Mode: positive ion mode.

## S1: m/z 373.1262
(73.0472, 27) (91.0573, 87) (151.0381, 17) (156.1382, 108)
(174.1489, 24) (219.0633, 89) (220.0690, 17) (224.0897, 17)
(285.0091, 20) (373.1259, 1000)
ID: Ion formula probably C18H22NaO7+. Another ion of the same compound would help confirm this. RT = 108 s

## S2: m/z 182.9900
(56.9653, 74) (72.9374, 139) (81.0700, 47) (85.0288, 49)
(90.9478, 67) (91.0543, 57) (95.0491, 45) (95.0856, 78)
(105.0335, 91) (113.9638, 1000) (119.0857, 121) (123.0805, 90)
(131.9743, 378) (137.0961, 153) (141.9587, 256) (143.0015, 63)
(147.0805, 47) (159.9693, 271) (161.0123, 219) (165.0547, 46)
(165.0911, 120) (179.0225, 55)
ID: Reads as inorganic or metal-containing ion. This scan alone may not settle the call. RT = 106 s

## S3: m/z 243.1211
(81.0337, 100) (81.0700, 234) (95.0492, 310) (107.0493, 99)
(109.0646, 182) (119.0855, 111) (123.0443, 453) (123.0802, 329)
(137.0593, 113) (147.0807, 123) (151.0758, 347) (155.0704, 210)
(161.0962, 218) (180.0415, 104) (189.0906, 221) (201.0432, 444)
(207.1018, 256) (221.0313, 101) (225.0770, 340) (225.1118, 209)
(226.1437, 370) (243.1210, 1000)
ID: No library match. No confident formula. Mass differences fit H2O to 225.1118, 3 H2O to 189.0906. By mass alone: 119.0855 C9H11+, 81.0700 C6H9+. RT = 102 s

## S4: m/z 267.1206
(81.0449, 98) (81.0700, 39)[C6H9+] (85.0286, 35)[C4H5O2+] (89.0598, 35)[C4H9O2+]
(91.0543, 36)[C7H7+] (95.0855, 39)[C7H11+] (98.9847, 41) (105.0335, 261)[C7H5O+]
(107.0492, 35)[C7H7O+] (123.0808, 36)[C8H11O+] (161.0957, 46)[C11H13O+] (199.0636, 35)
(203.0581, 43) (220.9063, 41) (223.0448, 93) (223.0936, 36)[C10H16NaO4+]
(224.1262, 55) (241.0552, 97) (243.0549, 130) (249.0751, 91)
(250.1432, 92) (267.1198, 1000)[precursor]
ID: Ion formula probably C12H20NaO5+. Another ion of the same compound would help confirm this. RT = 109 s

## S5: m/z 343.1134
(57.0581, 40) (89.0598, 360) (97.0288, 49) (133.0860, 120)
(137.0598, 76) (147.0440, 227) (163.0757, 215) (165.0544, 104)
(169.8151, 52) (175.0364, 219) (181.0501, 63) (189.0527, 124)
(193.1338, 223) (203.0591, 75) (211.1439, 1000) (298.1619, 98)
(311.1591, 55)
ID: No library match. Ranked ion formulas (unconfirmed): C14H19N2O8+ (score 0.45, explains 75%). By mass alone: 89.0598 C4H9O2+. Possible markers: 89.0598 (polyethylene glycol unit). RT = 105 s

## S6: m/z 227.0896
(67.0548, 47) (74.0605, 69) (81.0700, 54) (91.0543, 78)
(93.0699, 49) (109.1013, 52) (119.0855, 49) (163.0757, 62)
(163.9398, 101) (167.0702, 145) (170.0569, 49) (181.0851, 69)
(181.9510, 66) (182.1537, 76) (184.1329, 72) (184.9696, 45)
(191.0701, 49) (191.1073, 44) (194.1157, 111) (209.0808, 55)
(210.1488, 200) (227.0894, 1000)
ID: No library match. No confident formula. Mass differences fit CH2O2 to 181.0851. By mass alone: 119.0855 C9H11+, 109.1013 C8H13+, 93.0699 C7H9+, 91.0543 C7H7+, 81.0700 C6H9+, 74.0605 C3H8NO+, 67.0548 C5H7+. Possible markers: 91.0543 (benzyl or tropylium). RT = 110 s

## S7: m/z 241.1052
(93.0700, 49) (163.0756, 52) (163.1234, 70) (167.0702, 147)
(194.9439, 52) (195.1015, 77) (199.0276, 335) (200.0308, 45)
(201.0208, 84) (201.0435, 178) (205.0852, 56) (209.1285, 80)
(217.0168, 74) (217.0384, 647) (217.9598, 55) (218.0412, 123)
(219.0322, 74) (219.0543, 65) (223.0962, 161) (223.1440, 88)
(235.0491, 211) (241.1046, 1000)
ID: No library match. No confident formula. Mass differences fit H2O to 223.0962. By mass alone: 93.0700 C7H9+. RT = 104 s

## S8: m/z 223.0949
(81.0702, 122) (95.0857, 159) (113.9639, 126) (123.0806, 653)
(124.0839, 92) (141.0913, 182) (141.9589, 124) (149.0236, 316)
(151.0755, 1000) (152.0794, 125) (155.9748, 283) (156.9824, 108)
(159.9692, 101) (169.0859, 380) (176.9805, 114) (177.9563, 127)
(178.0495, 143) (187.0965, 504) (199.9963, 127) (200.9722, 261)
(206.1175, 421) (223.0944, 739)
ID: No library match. Ranked ion formulas (unconfirmed): C12H15O4+ (score 0.64, explains 50%). Top candidate: [M+H]+ of C12H14O4. If C12H15O4+: fragment formulas: 169.0859 C9H13O3+, 151.0755 C9H11O2+, 149.0236 C8H5O3+, 141.0913 C8H13O2+, 123.0806 C8H11O+, 95.0857 C7H11+, 81.0702 C6H9+. RT = 110 s

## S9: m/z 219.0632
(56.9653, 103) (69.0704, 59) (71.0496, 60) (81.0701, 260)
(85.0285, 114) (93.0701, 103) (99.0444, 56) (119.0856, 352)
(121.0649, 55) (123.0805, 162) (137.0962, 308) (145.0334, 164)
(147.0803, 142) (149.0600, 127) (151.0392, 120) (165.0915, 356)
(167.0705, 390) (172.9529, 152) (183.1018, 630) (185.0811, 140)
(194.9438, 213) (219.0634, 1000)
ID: Ion formula probably C10H12NaO4+. Another ion of the same compound would help confirm this. RT = 109 s

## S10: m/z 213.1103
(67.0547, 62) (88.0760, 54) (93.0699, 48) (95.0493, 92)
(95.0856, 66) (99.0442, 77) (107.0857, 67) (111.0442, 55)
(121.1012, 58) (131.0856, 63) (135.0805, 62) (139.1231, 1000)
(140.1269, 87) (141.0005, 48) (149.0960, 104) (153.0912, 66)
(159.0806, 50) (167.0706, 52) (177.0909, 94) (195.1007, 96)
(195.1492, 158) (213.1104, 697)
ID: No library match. No confident formula. By mass alone: 139.1231 C8H15N2+, 121.1012 C9H13+, 107.0857 C8H11+, 95.0856 C7H11+, 88.0760 C4H10NO+. RT = 111 s

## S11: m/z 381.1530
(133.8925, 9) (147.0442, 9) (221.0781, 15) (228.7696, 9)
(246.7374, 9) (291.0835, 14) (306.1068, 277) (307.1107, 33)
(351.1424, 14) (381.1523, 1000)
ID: Ion formula probably C19H25O8+. Another ion of the same compound would help confirm this. RT = 106 s

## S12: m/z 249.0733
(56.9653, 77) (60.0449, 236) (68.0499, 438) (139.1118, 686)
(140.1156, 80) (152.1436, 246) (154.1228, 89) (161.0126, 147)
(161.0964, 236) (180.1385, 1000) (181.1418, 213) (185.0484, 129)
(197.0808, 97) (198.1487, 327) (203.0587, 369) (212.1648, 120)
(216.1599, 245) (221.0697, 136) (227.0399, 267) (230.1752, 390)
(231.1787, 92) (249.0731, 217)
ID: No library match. No confident formula. By mass alone: 68.0499 C4H6N+, 60.0449 C2H6NO+. RT = 107 s

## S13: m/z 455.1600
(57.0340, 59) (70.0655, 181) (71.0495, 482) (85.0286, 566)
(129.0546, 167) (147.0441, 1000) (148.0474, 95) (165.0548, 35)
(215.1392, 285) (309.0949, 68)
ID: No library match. Ranked ion formulas (unconfirmed): C27H23N2O5+ (score 0.17, explains 89%); C19H27N4O7S+ (score 0.08, explains 96%). By mass alone: 85.0286 C4H5O2+, 71.0495 C4H7O+, 70.0655 C4H8N+, 57.0340 C3H5O+. Possible markers: 70.0655 (proline immonium). RT = 104 s

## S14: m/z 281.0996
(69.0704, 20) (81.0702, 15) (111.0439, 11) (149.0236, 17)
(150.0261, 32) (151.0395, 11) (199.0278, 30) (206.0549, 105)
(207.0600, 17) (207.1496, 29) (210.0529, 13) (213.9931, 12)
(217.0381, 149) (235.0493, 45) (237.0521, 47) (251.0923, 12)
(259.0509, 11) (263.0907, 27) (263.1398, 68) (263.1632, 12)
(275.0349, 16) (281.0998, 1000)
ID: The ion is C12H18NaO6+. This scan alone may not settle the call. RT = 104 s

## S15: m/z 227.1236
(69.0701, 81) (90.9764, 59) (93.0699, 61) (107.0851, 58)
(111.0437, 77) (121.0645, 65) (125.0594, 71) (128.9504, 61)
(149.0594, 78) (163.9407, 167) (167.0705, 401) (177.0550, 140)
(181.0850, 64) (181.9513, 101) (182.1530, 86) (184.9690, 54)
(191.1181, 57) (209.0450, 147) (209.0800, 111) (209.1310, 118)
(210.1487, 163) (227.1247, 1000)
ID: Ion formula probably C10H20NaO4+. This spectrum alone may not be enough to confirm it. Much of the strong signal is not assigned to this ion. RT = 99 s

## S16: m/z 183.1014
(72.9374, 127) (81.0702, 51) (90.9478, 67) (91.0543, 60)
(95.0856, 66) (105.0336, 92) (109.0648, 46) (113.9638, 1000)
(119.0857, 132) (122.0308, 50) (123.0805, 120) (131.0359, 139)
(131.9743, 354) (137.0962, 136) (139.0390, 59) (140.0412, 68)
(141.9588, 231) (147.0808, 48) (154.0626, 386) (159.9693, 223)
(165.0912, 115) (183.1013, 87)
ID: Ion formula probably C10H15O3+. Another ion of the same compound would help confirm this. Much of the strong signal is not assigned to this ion. RT = 109 s

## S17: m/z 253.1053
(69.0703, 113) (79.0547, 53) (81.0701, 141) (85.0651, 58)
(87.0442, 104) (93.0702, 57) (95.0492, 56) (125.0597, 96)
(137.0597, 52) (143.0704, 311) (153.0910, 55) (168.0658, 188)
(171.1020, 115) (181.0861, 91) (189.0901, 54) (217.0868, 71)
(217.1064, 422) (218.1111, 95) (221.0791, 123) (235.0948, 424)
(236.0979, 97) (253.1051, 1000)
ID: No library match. No confident formula. Mass differences fit H2O to 235.0948, CH4O to 221.0791, CH2O2 + H2O to 189.0901. By mass alone: 93.0702 C7H9+, 87.0442 C4H7O2+, 81.0701 C6H9+, 79.0547 C6H7+, 69.0703 C5H9+. RT = 107 s

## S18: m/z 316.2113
(62.0606, 58)[C2H8NO+] (81.0701, 52)[C6H9+] (102.0914, 1000)[C5H12NO+] (103.0947, 54)
(115.0389, 39) (123.1169, 225)[C9H15+] (128.1070, 34) (147.0444, 47)[C9H7O2+]
(149.0599, 77)[C9H9O2+] (211.1441, 60) (316.2116, 475)[precursor]
ID: Ion C16H30NO5+, likely [M+H]+ of C16H29NO5; structure open. Class: Fatty Acyls. RT = 106 s.
Candidates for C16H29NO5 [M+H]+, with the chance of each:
COC(=O)CCC(=O)OCCN1C(C)(C)CC(O)CC1(C)C, p=11%
CC1(C)CC(OC(=O)CCCC(=O)O)CC(C)(C)N1CCO (in silico), p=3%
COC(=O)CCC(=O)OC1CC(C)(C)N(CCO)C(C)(C)C1 (in silico), p=3%
not listed, p=83%

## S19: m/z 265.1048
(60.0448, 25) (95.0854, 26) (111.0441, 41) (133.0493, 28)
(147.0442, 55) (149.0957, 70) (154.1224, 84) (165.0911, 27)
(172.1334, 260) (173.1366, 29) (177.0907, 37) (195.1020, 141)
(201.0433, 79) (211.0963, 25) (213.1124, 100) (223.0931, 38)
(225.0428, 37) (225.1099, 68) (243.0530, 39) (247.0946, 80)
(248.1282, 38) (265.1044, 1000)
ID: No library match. No confident formula. Mass differences fit H2O to 247.0946. By mass alone: 95.0854 C7H11+, 60.0448 C2H6NO+. RT = 98 s

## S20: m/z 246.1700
(95.0490, 395)[C6H7O+] (95.0856, 198)[C7H11+] (96.0446, 189)[C5H6NO+] (99.0444, 181)[C5H7O2+]
(119.0854, 170)[C9H11+] (124.0870, 1000) (147.0806, 282)[C10H11O+] (151.0755, 430)[C9H11O2+]
(153.0909, 399)[C9H13O2+] (165.0915, 302)[C10H13O2+] (175.0756, 174) (182.1537, 466)[C11H20NO+]
(184.1336, 660)[C10H18NO2+] (193.0863, 456) (193.1226, 270)[C12H17O2+] (210.1488, 881)[C12H20NO2+]
(211.0973, 569) (211.1332, 976)[C12H19O3+] (212.1369, 206) (228.1599, 634)[C12H22NO3+]
(229.1085, 318) (246.1697, 213)[precursor]
ID: The ion is C12H24NO4+. RT = 105 s

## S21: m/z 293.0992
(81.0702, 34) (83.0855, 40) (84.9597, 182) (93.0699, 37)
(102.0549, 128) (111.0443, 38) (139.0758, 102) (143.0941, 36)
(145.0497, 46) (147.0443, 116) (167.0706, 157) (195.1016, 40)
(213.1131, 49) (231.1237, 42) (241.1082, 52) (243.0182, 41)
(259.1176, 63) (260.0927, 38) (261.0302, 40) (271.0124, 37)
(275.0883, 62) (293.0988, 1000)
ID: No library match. No confident formula. Mass differences fit H2O to 275.0883. By mass alone: 102.0549 C4H8NO2+, 93.0699 C7H9+, 83.0855 C6H11+, 81.0702 C6H9+. RT = 102 s

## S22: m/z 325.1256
(69.0341, 12)[C4H5O+] (69.0704, 11)[C5H9+] (81.0700, 13)[C6H9+] (97.0285, 73)[C5H5O2+]
(103.0377, 11) (137.0592, 18)[C8H9O2+] (139.0388, 49)[C7H7O3+] (149.0234, 16)[C8H5O3+]
(157.0487, 12)[C7H9O4+] (183.1480, 12) (189.0525, 42)[C9H10NaO3+] (199.0594, 16)[C9H11O5+]
(212.9793, 13) (250.0811, 200)[C11H15NaO5+•] (251.0853, 22) (285.0630, 13)
(295.1169, 11)[C13H20NaO6+] (307.1128, 12) (325.1258, 1000)[precursor]
ID: Ion formula probably C14H22NaO7+. Another ion of the same compound would help confirm this. RT = 105 s

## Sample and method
Mass spectrometer: Q Exactive
Run type: medium control
Material: bedding
Dataset: ONR RatStudy
Keywords: Sleep Deprivation
